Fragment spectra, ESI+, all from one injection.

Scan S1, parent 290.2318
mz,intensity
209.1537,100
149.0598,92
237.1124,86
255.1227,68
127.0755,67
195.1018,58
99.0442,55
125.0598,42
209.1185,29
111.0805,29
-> Tentative composition C15H32NO4+. Observed at 2.0 min.
Annotated peaks: 209.1537 C13H21O2+ (C2H11NO2 lost); 127.0755 C7H11O2+ (C8H21NO2 lost); 125.0598 C7H9O2+ (C8H23NO2 lost); 111.0805 C7H11O+ (C8H21NO3 lost); 99.0442 C5H7O2+ (C10H25NO2 lost)

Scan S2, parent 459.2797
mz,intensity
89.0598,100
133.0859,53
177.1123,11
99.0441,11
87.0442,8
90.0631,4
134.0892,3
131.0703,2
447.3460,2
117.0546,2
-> [M+H]+ of C20H42O11, probably decaethylene glycol, OCCOCCOCCOCCOCCOCCOCCOCCOCCOCCO. Class: Organooxygen compounds. Observed at 2.0 min.
Annotated peaks: 177.1123 C8H17O4+ from *CCOCCOCCOCCO; 133.0859 C6H13O3+ from *CCOCCOCCO; 99.0441 C5H7O2+; 89.0598 C4H9O2+ from *CCOCCO; 87.0442 C4H7O2+
Structure candidates for C20H42O11 [M+H]+, most likely first: decaethylene glycol, OCCOCCOCCOCCOCCOCCOCCOCCOCCOCCO, p=0.77; other, p=0.23

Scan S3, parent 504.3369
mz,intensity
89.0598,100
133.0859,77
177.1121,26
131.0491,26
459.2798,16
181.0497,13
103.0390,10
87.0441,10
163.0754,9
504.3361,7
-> Tentatively CCOCCOCCOCCOCCOCCOCCOCCOCCOCCOCCO (C22H46O11, [M+NH4]+). Class: Organooxygen compounds. Observed at 2.0 min.
Annotated peaks: 504.3361 C22H50NO11+ precursor; 459.2798 C20H43O11+ (C2H7N lost); 181.0497 C9H9O4+; 177.1121 C8H17O4+; 163.0754 C10H11O2+; 133.0859 C6H13O3+; 131.0491 C9H7O+; 103.0390 C4H7O3+; 89.0598 C4H9O2+; 87.0441 C4H7O2+
Structure candidates for C22H46O11 [M+NH4]+, most likely first: CCOCCOCCOCCOCCOCCOCCOCCOCCOCCOCCO, p=0.62; OCCOCCOCCOCCOCCCCOCCOCCOCCOCCOCCO, p=0.03; other, p=0.35

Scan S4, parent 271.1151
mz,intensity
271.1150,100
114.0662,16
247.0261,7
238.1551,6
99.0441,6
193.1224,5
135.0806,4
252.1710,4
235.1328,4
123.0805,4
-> The ion is C11H20NaO6+. This ion alone may not settle the call. Observed at 2.0 min.
Annotated peaks: 271.1150 C11H20NaO6+ precursor; 135.0806 C9H11O+ (C2H9NaO5 lost); 123.0805 C8H11O+ (C3H9NaO5 lost); 99.0441 C5H7O2+ (C6H13NaO4 lost)

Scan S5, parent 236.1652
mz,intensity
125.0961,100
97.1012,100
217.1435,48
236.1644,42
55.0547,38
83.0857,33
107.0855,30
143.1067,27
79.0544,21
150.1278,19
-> The ion is C14H22NO2+. A better scan would help confirm this. Observed at 2.0 min.
Annotated peaks: 236.1644 C14H22NO2+ precursor; 150.1278 C10H16N+ (C4H6O2 lost); 143.1067 C8H15O2+ (C6H7N lost); 125.0961 C8H13O+ (C6H9NO lost); 107.0855 C8H11+ (C6H11NO2 lost); 97.1012 C7H13+ (C7H9NO2 lost); 83.0857 C6H11+ (C8H11NO2 lost); 79.0544 C6H7+ (C8H15NO2 lost); 55.0547 C4H7+ (C10H15NO2 lost)

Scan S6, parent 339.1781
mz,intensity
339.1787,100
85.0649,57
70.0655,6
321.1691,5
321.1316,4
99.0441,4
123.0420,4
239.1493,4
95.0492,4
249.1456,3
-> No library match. Formula: undetermined. By mass alone: 70.0655 C4H8N+. Observed at 2.0 min.

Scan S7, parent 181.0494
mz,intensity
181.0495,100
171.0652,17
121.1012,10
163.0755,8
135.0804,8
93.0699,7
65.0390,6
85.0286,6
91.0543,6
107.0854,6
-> The ion is C9H9O4+. Observed at 2.0 min.
Annotated peaks: 181.0495 C9H9O4+ precursor; 93.0699 C7H9+ (C2O4 lost); 91.0543 C7H7+ (C2H2O4 lost); 85.0286 C4H5O2+ (C5H4O2 lost); 65.0390 C5H5+ (C4H4O4 lost)

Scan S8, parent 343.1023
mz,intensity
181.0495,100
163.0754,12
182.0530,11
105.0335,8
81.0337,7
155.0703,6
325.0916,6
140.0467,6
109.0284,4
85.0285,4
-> [M+H-H2O]+ of C15H20O10; a weak lead is COc1cc(C(=O)OCC2OC(O)C(O)C(O)C2O)cc(OC)c1O or something close to it. Class: Tannins. Observed at 2.0 min.
Annotated peaks: 325.0916 C15H17O8+ (H2O lost); 181.0495 C9H9O4+ (C6H10O5 lost); 163.0754 C10H11O2+ (C5H8O7 lost); 155.0703 C8H11O3+ (C7H8O6 lost); 109.0284 C6H5O2+; 105.0335 C7H5O+; 85.0285 C4H5O2+; 81.0337 C5H5O+
Structure candidates, most likely first: COc1cc(C(=O)OCC2OC(O)C(O)C(O)C2O)cc(OC)c1O as [M+H-H2O]+, p=0.55; Benzoic acid + 1O, 2MeO, O-Hex, COc1cc(C(=O)OC2OC(CO)C(O)C(O)C2O)cc(OC)c1O as [M+H-H2O]+, p=0.09; COc1cc2cc(OC)c1OC1OC(COC2=O)C(O)C(O)C1O as [M+H]+, p=0.03; other, p=0.33

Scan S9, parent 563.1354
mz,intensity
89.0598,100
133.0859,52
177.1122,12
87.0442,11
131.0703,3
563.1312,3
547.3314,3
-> [M+Na]+ of C24H28O14; a weak lead is COc1cc(C(=O)OCC2OC(Oc3c(OC)cc(C(=O)O)cc3OC)C(O)C(O)C2O)cc(OC)c1O or something close to it. Class: Tannins. Observed at 2.0 min.
Annotated peaks: 563.1312 C24H28NaO14+ precursor; 177.1122 C8H17O4+; 133.0859 C6H13O3+; 89.0598 C4H9O2+; 87.0442 C4H7O2+
Structure candidates for C24H28O14 [M+Na]+, most likely first: COc1cc(C(=O)OCC2OC(Oc3c(OC)cc(C(=O)O)cc3OC)C(O)C(O)C2O)cc(OC)c1O, p=0.41; COc1cc(C(=O)OCC2OC(OC(=O)c3cc(OC)c(O)c(OC)c3)C(O)C(O)C2O)cc(OC)c1O, p=0.12; other, p=0.47

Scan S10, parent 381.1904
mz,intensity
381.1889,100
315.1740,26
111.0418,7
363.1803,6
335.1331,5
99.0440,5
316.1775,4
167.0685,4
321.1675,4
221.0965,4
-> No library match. Formula: undetermined. Neutral losses: H2O to 363.1803. Observed at 2.1 min.

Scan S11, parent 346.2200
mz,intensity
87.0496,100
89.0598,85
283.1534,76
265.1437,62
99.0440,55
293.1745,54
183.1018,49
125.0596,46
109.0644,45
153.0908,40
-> Tentative composition C17H32NO6+. A better scan would help confirm this. Observed at 2.1 min.
Annotated peaks: 293.1745 C17H25O4+ (2 H2O + NH3 lost); 283.1534 C15H23O5+ (C2H9NO lost); 265.1437 C15H21O4+ (C2H11NO2 lost); 183.1018 C10H15O3+ (C7H17NO3 lost); 153.0908 C9H13O2+ (C8H19NO4 lost); 125.0596 C7H9O2+; 109.0644 C7H9O+; 99.0440 C5H7O2+; 89.0598 C4H9O2+

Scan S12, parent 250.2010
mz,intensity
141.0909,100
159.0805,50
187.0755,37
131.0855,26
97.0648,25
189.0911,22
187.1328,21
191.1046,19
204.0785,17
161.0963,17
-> C12H28NO4+; most likely C12H24O4 as [M+NH4]+. No structure assigned. Observed at 2.1 min.

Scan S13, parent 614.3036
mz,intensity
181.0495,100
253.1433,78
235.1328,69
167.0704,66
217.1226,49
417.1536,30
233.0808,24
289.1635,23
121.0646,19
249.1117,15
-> [M+NH4]+ of C26H44O15; a weak lead is CC(CC=CCC(C)C(CC(=O)O)OC1OC(COC2OC(C)C(O)C(O)C2O)C(O)C(O)C1O)C(O)CC(=O)O or something close to it. Observed at 2.1 min.
Annotated peaks: 289.1635 C14H25O6+; 253.1433 C14H21O4+; 249.1117 C14H17O4+; 235.1328 C14H19O3+; 233.0808 C13H13O4+; 217.1226 C14H17O2+; 181.0495 C9H9O4+; 167.0704 C9H11O3+; 121.0646 C8H9O+
Structure candidates for C26H44O15 [M+NH4]+, most likely first: CC(CC=CCC(C)C(CC(=O)O)OC1OC(COC2OC(C)C(O)C(O)C2O)C(O)C(O)C1O)C(O)CC(=O)O, p=0.12; other, p=0.88

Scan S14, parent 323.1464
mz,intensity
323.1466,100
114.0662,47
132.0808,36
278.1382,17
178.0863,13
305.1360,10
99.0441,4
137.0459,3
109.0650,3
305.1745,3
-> Tentative composition C15H24NaO6+. A better scan would help confirm this. Observed at 2.1 min.

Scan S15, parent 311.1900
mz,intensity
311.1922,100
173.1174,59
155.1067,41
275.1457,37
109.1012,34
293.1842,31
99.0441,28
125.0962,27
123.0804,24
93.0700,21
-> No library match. Formula: undetermined. By mass alone: 109.1012 C8H13+, 93.0700 C7H9+. Observed at 2.1 min.

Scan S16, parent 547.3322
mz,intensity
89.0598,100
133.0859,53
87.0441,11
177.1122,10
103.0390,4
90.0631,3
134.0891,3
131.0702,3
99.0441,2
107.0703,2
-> [M+H]+ of C24H50O13, probably dodecaethylene glycol, OCCOCCOCCOCCOCCOCCOCCOCCOCCOCCOCCOCCO. Class: Organooxygen compounds. Observed at 2.1 min.
Annotated peaks: 177.1122 C8H17O4+ from *CCOCCOCCOCCO; 133.0859 C6H13O3+ from *CCOCCOCCO; 103.0390 C4H7O3+; 89.0598 C4H9O2+ from *CCOCCO; 87.0441 C4H7O2+
Structure candidates for C24H50O13 [M+H]+, most likely first: dodecaethylene glycol, OCCOCCOCCOCCOCCOCCOCCOCCOCCOCCOCCOCCO, p=0.84; other, p=0.16

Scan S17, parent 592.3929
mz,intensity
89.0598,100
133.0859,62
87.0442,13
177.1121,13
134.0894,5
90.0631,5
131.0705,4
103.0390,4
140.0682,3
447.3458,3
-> C26H58NO13+; most likely C26H54O13 as [M+NH4]+. No structure assigned. Class: Organooxygen compounds. Observed at 2.1 min.
Annotated peaks: 177.1121 C8H17O4+; 133.0859 C6H13O3+; 131.0705 C6H11O3+; 89.0598 C4H9O2+; 87.0442 C4H7O2+
Structure candidates for C26H54O13 [M+NH4]+, most likely first: CCOCCOCCOCCOCCOCCOCCOCCOCCOCCOCCOCCOCCO, p=0.43; OCCOCCOCCOCCOCCOCCCCOCCOCCOCCOCCOCCOCCO, p=0.05; other, p=0.52

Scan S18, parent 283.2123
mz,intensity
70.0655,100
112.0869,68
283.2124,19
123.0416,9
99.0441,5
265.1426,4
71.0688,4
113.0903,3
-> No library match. Ranked ion formulas (unconfirmed): C14H27N4O2+ 0.56. The first would be C14H26N4O2 as [M+H]+. Assuming C14H27N4O2+: fragments: 112.0869 C5H10N3+, 99.0441 C5H7O2+, 70.0655 C4H8N+. Observed at 2.1 min.

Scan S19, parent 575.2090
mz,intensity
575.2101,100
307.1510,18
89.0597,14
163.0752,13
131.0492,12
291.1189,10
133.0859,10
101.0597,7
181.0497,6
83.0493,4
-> [M+Na]+ of C27H36O12; a weak lead is Lyoniside, COc1cc(C2c3c(cc(OC)c(O)c3OC)CC(CO)C2COC2OCC(O)C(O)C2O)cc(OC)c1O or something close to it. Observed at 2.1 min.
Annotated peaks: 575.2101 C27H36NaO12+ precursor; 307.1510 C15H24NaO5+; 181.0497 C9H9O4+; 163.0752 C10H11O2+; 133.0859 C6H13O3+; 131.0492 C9H7O+; 101.0597 C5H9O2+; 89.0597 C4H9O2+; 83.0493 C5H7O+
Structure candidates for C27H36O12 [M+Na]+, most likely first: Lyoniside, COc1cc(C2c3c(cc(OC)c(O)c3OC)CC(CO)C2COC2OCC(O)C(O)C2O)cc(OC)c1O, p=0.18; other, p=0.82

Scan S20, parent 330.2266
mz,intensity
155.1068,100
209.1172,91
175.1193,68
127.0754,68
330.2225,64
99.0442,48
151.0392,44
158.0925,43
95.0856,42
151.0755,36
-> Tentative composition C17H32NO5+. Observed at 2.1 min.
Annotated peaks: 155.1068 C9H15O2+ (C8H17NO3 lost); 151.0755 C9H11O2+ (C8H21NO3 lost); 151.0392 C8H7O3+ (C9H25NO2 lost); 127.0754 C7H11O2+; 99.0442 C5H7O2+; 95.0856 C7H11+

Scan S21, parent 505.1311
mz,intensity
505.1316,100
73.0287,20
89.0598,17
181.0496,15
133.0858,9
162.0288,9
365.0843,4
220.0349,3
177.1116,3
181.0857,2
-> [M+Na]+ of C22H26O12; a weak lead is 4-Hydroxy-2-methoxyphenol 1-O-(6-O-syringoyl)glucoside, COc1cc(O)ccc1OC1OC(COC(=O)c2cc(OC)c(O)c(OC)c2)C(O)C(O)C1O or something close to it. Class: Tannins. Observed at 2.1 min.
Annotated peaks: 505.1316 C22H26NaO12+ precursor; 220.0349 C9H9NaO5+•; 181.0857 C10H13O3+; 181.0496 C9H9O4+; 177.1116 C8H17O4+; 162.0288 C7H7NaO3+•; 133.0858 C6H13O3+; 89.0598 C4H9O2+; 73.0287 C3H5O2+
Structure candidates for C22H26O12 [M+Na]+, most likely first: 4-Hydroxy-2-methoxyphenol 1-O-(6-O-syringoyl)glucoside, COc1cc(O)ccc1OC1OC(COC(=O)c2cc(OC)c(O)c(OC)c2)C(O)C(O)C1O, p=0.18; COc1cc(OC2OC(COC(=O)c3cc(OC)c(O)c(OC)c3)C(O)C(O)C2O)ccc1O, p=0.12; other, p=0.70

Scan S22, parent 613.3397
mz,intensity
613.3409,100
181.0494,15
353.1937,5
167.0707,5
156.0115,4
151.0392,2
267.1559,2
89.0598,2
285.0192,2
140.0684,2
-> [M+Na]+ of C26H54O14, probably HO-PEG13-OH, OCCOCCOCCOCCOCCOCCOCCOCCOCCOCCOCCOCCOCCO. This ion alone may not settle the call. Observed at 2.1 min.
Annotated peaks: 613.3409 C26H54NaO14+ precursor; 181.0494 C9H9O4+; 167.0707 C9H11O3+; 151.0392 C8H7O3+; 89.0598 C4H9O2+ from *CCOCCO

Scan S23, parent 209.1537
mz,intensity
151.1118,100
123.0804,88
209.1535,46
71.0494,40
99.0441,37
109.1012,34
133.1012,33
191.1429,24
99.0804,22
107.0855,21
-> C13H21O2+; most likely C13H20O2 as [M+H]+. No structure assigned. Observed at 2.2 min.
Annotated peaks: 209.1535 C13H21O2+ precursor; 191.1429 C13H19O+ (H2O lost); 151.1118 C10H15O+ (C3H6O lost); 133.1012 C10H13+ (C3H8O2 lost); 123.0804 C8H11O+ (C5H10O lost); 109.1012 C8H13+ (C5H8O2 lost); 107.0855 C8H11+ (C5H10O2 lost); 99.0804 C6H11O+ (C7H10O lost); 99.0441 C5H7O2+ (C8H14 lost); 71.0494 C4H7O+ (C9H14O lost)
Structure candidates for C13H20O2 [M+H]+, most likely first: CC(=O)C=CC12OC1(C)CCCC2(C)C, p=0.13; 3,5,5-trimethyl-4-(3-oxobutyl)cyclohex-2-en-1-one, CC(=O)CCC1C(C)=CC(=O)CC1(C)C, p=0.09; other, p=0.78

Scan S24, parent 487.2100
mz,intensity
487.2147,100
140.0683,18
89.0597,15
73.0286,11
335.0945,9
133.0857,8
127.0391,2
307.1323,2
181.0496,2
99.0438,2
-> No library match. Formula: undetermined. By mass alone: 89.0597 C4H9O2+, 73.0286 C3H5O2+. Possible markers: 89.0597 (polyethylene glycol unit). Observed at 2.2 min.

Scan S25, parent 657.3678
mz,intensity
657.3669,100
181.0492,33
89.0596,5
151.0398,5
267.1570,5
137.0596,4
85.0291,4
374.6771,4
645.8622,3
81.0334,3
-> [M+Na]+ of C28H58O15, probably HO-PEG14-OH, OCCOCCOCCOCCOCCOCCOCCOCCOCCOCCOCCOCCOCCOCCO. A better scan would help confirm this. Observed at 2.2 min.
Annotated peaks: 657.3669 C28H58NaO15+ precursor; 181.0492 C9H9O4+; 151.0398 C8H7O3+; 137.0596 C8H9O2+; 89.0596 C4H9O2+ from *CCOCCO; 85.0291 C4H5O2+; 81.0334 C5H5O+
Structure candidates for C28H58O15 [M+Na]+, most likely first: HO-PEG14-OH, OCCOCCOCCOCCOCCOCCOCCOCCOCCOCCOCCOCCOCCOCCO, p=0.72; other, p=0.28

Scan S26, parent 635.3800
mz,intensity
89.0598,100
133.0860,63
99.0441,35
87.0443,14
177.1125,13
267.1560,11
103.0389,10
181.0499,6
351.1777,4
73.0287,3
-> Tentative composition C28H59O15+. A better scan would help confirm this. Observed at 2.2 min.
Annotated peaks: 181.0499 C9H9O4+; 177.1125 C8H17O4+; 133.0860 C6H13O3+; 103.0389 C4H7O3+; 99.0441 C5H7O2+; 89.0598 C4H9O2+; 87.0443 C4H7O2+
Structure candidates for C28H58O15 [M+H]+, most likely first: HO-PEG14-OH, OCCOCCOCCOCCOCCOCCOCCOCCOCCOCCOCCOCCOCCOCCO, p=0.45; other, p=0.55

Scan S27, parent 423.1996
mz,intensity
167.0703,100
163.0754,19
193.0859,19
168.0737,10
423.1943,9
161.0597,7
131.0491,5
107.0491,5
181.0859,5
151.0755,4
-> Tentatively 5,5'-Dimethoxysecoisolariciresinol, COc1cc(CC(CO)C(CO)Cc2cc(OC)c(O)c(OC)c2)cc(OC)c1O (C22H30O8, [M+H]+). Class: Dibenzylbutane lignans. Observed at 2.2 min.
Annotated peaks: 193.0859 C11H13O3+; 181.0859 C10H13O3+; 167.0703 C9H11O3+; 163.0754 C10H11O2+; 161.0597 C10H9O2+; 131.0491 C9H7O+; 107.0491 C7H7O+
Structure candidates for C22H30O8 [M+H]+, most likely first: 5,5'-Dimethoxysecoisolariciresinol, COc1cc(CC(CO)C(CO)Cc2cc(OC)c(O)c(OC)c2)cc(OC)c1O, p=0.56; COc1cc(CC(O)C(O)CC(O)CCc2cc(OC)c(O)c(OC)c2)ccc1O, p=0.04; other, p=0.40

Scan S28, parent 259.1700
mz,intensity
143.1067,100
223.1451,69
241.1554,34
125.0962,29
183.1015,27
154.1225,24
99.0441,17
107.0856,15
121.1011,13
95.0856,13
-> Tentative composition C17H23O2+. Observed at 2.2 min.
Annotated peaks: 143.1067 C8H15O2+ (C9H8 lost); 125.0962 C8H13O+ (C9H10O lost); 121.1011 C9H13+ (C8H10O2 lost); 107.0856 C8H11+ (C9H12O2 lost); 99.0441 C5H7O2+ (C12H16 lost); 95.0856 C7H11+ (C10H12O2 lost)
Structure candidates for C17H22O2 [M+H]+, most likely first: Cicutoxin, CCCC(O)C=CC=CC=CC#CC#CCCCO, p=0.25; (all-E)-1,8,10-Heptadecatriene-4,6-diyne-3,12-diol, C=CC(O)C#CC#CC=CC=CC(O)CCCCC, p=0.04; other, p=0.71

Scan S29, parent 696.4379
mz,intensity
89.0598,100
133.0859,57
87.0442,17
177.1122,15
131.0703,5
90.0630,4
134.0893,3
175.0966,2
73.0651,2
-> [M+NH4]+ of C30H62O16, probably HO-PEG15-OH, OCCOCCOCCOCCOCCOCCOCCOCCOCCOCCOCCOCCOCCOCCOCCO. Class: Organooxygen compounds. Observed at 2.2 min.
Annotated peaks: 177.1122 C8H17O4+ from *CCOCCOCCOCCO; 133.0859 C6H13O3+ from *CCOCCOCCO; 131.0703 C6H11O3+; 89.0598 C4H9O2+ from *CCOCCO; 87.0442 C4H7O2+
Structure candidates for C30H62O16 [M+NH4]+, most likely first: HO-PEG15-OH, OCCOCCOCCOCCOCCOCCOCCOCCOCCOCCOCCOCCOCCOCCOCCO, p=0.89; other, p=0.11

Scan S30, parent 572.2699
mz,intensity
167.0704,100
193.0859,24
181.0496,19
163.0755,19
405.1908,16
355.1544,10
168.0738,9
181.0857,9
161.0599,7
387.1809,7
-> [M+NH4]+ of C27H38O12; a weak lead is Ssioriside, COc1cc(CC(CO)C(COC2OCC(O)C(O)C2O)Cc2cc(OC)c(O)c(OC)c2)cc(OC)c1O or something close to it. Class: Lignan glycosides. Observed at 2.2 min.
Annotated peaks: 405.1908 C22H29O7+ (C5H13NO5 lost); 193.0859 C11H13O3+; 181.0857 C10H13O3+; 181.0496 C9H9O4+; 167.0704 C9H11O3+; 163.0755 C10H11O2+; 161.0599 C10H9O2+
Structure candidates for C27H38O12 [M+NH4]+, most likely first: Ssioriside, COc1cc(CC(CO)C(COC2OCC(O)C(O)C2O)Cc2cc(OC)c(O)c(OC)c2)cc(OC)c1O, p=0.68; other, p=0.32

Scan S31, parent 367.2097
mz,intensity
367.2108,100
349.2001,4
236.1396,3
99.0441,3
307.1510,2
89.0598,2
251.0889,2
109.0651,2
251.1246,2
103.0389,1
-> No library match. Formula: undetermined. Neutral losses: H2O to 349.2001. By mass alone: 103.0389 C4H7O3+, 89.0598 C4H9O2+. Possible markers: 89.0598 (polyethylene glycol unit). Observed at 2.2 min.

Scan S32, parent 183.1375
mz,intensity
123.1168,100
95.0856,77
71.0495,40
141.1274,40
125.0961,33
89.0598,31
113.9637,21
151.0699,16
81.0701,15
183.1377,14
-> C11H19O2+; most likely C11H18O2 as [M+H]+. No structure assigned. Observed at 2.2 min.
Annotated peaks: 183.1377 C11H19O2+ precursor; 141.1274 C9H17O+ (C2H2O lost); 125.0961 C8H13O+ (C3H6O lost); 123.1168 C9H15+ (C2H4O2 lost); 95.0856 C7H11+ (C4H8O2 lost); 81.0701 C6H9+ (C5H10O2 lost); 71.0495 C4H7O+ (C7H12O lost)

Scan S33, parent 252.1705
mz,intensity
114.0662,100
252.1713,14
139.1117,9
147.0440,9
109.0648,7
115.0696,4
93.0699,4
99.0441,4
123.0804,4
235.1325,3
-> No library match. Ranked ion formulas (unconfirmed): C13H22N3O2+ 0.24. Observed at 2.2 min.

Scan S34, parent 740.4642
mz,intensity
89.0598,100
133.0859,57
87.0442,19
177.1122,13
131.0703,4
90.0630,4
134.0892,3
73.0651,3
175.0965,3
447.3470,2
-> [M+NH4]+ of C32H66O17, probably HO-PEG16-OH, OCCOCCOCCOCCOCCOCCOCCOCCOCCOCCOCCOCCOCCOCCOCCOCCO. Class: Organooxygen compounds. Observed at 2.3 min.
Annotated peaks: 177.1122 C8H17O4+ from *CCOCCOCCOCCO; 133.0859 C6H13O3+ from *CCOCCOCCO; 131.0703 C6H11O3+; 89.0598 C4H9O2+ from *CCOCCO; 87.0442 C4H7O2+
Structure candidates for C32H66O17 [M+NH4]+, most likely first: HO-PEG16-OH, OCCOCCOCCOCCOCCOCCOCCOCCOCCOCCOCCOCCOCCOCCOCCOCCO, p=0.84; other, p=0.16

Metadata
Organism: Homo sapiens
MS platform: Q Exactive
Study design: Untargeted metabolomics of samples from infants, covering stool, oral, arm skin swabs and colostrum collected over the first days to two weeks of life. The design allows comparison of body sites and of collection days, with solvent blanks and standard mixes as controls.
Extract: ethanol-water (9:1)
Time: day 2
Material: oral cavity swab
Method: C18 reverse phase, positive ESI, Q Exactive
